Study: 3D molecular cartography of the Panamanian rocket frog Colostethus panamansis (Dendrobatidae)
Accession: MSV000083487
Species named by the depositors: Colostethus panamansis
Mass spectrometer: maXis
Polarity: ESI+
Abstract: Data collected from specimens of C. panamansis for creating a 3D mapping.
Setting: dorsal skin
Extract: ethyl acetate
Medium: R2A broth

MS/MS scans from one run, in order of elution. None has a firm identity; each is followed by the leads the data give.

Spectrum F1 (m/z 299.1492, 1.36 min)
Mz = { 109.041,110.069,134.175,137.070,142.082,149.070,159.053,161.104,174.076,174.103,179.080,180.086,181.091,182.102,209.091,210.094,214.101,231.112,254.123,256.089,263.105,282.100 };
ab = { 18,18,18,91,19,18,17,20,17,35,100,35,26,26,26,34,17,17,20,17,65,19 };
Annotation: Formula candidates: C16H19N4O2+ (61% of fragment height).

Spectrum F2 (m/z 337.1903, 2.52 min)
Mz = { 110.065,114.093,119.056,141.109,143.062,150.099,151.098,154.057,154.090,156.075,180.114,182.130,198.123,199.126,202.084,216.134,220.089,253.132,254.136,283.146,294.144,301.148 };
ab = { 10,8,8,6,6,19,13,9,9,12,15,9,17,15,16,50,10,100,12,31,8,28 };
assignment = ["","C6H12NO+","","","","","","","","","","","","","C12H12NO2+","","","C16H17N2O+ (C5H8O lost)","","C17H19N2O2+ (C4H6 lost)","",""]
Annotation: Best ion formula, uncertain: C21H25N2O2+. (p = 0.55)

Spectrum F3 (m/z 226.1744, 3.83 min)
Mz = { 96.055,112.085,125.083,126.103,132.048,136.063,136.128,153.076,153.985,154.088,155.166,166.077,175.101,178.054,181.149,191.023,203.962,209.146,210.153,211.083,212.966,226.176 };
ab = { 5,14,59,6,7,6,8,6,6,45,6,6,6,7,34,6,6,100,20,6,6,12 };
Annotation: Neutral losses: NH3 to 209.146.

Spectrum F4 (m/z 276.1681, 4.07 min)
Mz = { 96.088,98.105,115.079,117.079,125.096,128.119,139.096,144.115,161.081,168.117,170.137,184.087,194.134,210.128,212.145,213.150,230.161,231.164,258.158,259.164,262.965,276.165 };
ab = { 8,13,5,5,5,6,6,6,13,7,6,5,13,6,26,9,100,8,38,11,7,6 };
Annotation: Neutral losses: H2O to 258.158, CH2O2 to 230.161.

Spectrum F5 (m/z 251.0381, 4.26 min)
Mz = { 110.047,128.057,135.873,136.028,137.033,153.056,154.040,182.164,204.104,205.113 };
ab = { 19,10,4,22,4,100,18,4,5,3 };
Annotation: Formula candidates: C5H13N2NaO6P+ (70% of fragment height).

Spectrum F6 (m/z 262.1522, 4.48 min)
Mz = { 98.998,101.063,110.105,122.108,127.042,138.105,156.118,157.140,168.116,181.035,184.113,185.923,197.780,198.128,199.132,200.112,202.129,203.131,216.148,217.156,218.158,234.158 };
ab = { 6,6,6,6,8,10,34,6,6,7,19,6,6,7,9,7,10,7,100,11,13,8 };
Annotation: Neutral losses: CH2O2 to 216.148.

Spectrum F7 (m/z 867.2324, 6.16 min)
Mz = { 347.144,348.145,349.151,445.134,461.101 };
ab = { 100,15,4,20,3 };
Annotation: Best ion formula, uncertain: C40H44NaO20+. (p = 0.51)

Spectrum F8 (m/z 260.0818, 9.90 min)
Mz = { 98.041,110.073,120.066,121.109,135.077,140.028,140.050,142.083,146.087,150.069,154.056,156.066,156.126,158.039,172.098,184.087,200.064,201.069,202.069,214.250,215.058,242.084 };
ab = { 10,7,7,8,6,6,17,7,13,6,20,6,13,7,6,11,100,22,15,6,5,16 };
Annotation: Unknown.
